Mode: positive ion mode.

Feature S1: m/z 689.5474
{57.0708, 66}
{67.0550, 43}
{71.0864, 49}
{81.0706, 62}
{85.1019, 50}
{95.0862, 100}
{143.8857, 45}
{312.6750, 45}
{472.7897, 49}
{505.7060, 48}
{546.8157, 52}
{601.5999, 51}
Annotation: Ion formula probably C41H78KO5+. It comes off at 1258 s.
Peak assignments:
- m/z 95.0862 C7H11+
- m/z 85.1019 C6H13+
- m/z 81.0706 C6H9+
- m/z 71.0864 C5H11+
- m/z 67.0550 C5H7+
- m/z 57.0708 C4H9+

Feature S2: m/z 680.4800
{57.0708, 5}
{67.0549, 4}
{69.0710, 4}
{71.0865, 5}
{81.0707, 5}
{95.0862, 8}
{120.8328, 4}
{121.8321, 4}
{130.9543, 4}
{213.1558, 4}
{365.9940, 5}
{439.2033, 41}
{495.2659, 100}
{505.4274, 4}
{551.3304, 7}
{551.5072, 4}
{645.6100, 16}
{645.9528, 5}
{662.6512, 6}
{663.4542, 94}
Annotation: [M+NH4]+ of C42H63O4P, probably Tris(2,4-di-tert-butylphenyl)phosphate, CC(C)(C)c1ccc(OP(=O)(Oc2ccc(C(C)(C)C)cc2C(C)(C)C)Oc2ccc(C(C)(C)C)cc2C(C)(C)C)c(C(C)(C)C)c1. It comes off at 1260 s.
Structure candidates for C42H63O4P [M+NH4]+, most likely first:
- Tris(2,4-di-tert-butylphenyl)phosphate, CC(C)(C)c1ccc(OP(=O)(Oc2ccc(C(C)(C)C)cc2C(C)(C)C)Oc2ccc(C(C)(C)C)cc2C(C)(C)C)c(C(C)(C)C)c1: 0.72
- other: 0.28
Peak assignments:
- m/z 663.4542 C42H64O4P+ (loss of NH3)
- m/z 551.3304 C34H48O4P+
- m/z 495.2659 C30H40O4P+
- m/z 439.2033 C26H32O4P+
- m/z 95.0862 C7H11+
- m/z 81.0707 C6H9+
- m/z 71.0865 C5H11+
- m/z 69.0710 C5H9+
- m/z 67.0549 C5H7+
- m/z 57.0708 C4H9+ (*C(C)(C)C)

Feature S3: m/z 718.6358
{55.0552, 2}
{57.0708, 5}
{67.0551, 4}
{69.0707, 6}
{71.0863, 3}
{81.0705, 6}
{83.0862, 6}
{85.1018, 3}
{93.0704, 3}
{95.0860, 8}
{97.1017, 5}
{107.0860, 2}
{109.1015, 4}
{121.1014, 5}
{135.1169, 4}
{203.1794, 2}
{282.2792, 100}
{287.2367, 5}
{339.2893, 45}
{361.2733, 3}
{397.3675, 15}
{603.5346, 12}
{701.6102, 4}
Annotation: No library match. Ranked ion formulas (unconfirmed): C45H84NO5+ (score 0.62, explains 83%). The first would be C45H80O5 as [M+NH4]+. If C45H84NO5+: peaks explained: 603.5346 C39H71O4+, 339.2893 C21H39O3+, 282.2792 C18H36NO+, 121.1014 C9H13+, 109.1015 C8H13+, 97.1017 C7H13+, 95.0860 C7H11+, 83.0862 C6H11+, 81.0705 C6H9+, 69.0707 C5H9+, 67.0551 C5H7+, 57.0708 C4H9+. It comes off at 1260 s.

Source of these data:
Organism: Mus musculus
Acquired on: Q Exactive
Study design: LC-MS/MS data from mouse whole brain lipid extracts and lipid standard mixes were acquired to support FDR-controlled metabolite annotation for imaging mass spectrometry. The runs differ mainly in collision energy and sample type (brain extract vs standard mix).
Preparation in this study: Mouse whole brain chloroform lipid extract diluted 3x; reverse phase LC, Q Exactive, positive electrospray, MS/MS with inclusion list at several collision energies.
Method: reverse phase LC, Q Exactive, positive mode
Genotype: wild type
Extract: chloroform lipid extract, 3x diluted
Material: whole brain
Data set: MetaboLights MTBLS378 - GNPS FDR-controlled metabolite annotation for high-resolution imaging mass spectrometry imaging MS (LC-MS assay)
